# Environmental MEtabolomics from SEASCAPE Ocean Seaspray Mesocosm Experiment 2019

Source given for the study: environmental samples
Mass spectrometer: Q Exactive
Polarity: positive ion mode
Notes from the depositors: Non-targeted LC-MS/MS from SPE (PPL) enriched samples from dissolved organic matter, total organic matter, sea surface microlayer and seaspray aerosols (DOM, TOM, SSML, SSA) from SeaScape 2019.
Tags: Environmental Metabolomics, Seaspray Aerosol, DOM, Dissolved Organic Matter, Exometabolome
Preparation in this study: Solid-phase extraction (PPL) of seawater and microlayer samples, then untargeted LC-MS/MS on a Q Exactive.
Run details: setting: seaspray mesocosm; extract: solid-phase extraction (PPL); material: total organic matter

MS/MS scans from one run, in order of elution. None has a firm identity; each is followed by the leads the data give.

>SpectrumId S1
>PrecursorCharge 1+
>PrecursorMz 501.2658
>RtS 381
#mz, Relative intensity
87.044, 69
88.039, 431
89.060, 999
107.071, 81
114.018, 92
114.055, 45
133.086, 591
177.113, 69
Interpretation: Formula candidates: C20H41N2O12+ (93% of fragment height). If C20H41N2O12+: peaks explained: 177.113 C8H17O4+, 133.086 C6H13O3+, 114.055 C5H8NO2+, 114.018 C4H4NO3+, 107.071 C4H11O3+, 89.060 C4H9O2+, 88.039 C3H6NO2+, 87.044 C4H7O2+.

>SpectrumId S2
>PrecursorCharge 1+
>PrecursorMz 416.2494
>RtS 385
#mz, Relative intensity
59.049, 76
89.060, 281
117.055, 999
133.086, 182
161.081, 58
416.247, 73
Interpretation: [M+NH4]+ of C17H34O10, probably COC(=O)COCCOCCOCCOCCOCCOCCOCCO.
Peak formulas, by exact mass: 59.049: C3H7O+ | 89.060: C4H9O2+ | 117.055: C5H9O3+ | 133.086: C6H13O3+ | 161.081: C7H13O4+ | 416.247: precursor
Chance of each structure for C17H34O10 [M+NH4]+: COC(=O)COCCOCCOCCOCCOCCOCCOCCO (0.70) | O=C(O)CCOCCOCCOCCOCCOCCOCCOCCO (0.04) | not listed (0.26)

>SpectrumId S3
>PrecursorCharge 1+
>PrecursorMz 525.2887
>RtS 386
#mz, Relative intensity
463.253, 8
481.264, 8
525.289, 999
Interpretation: Ion formula probably C22H46NaO12+.
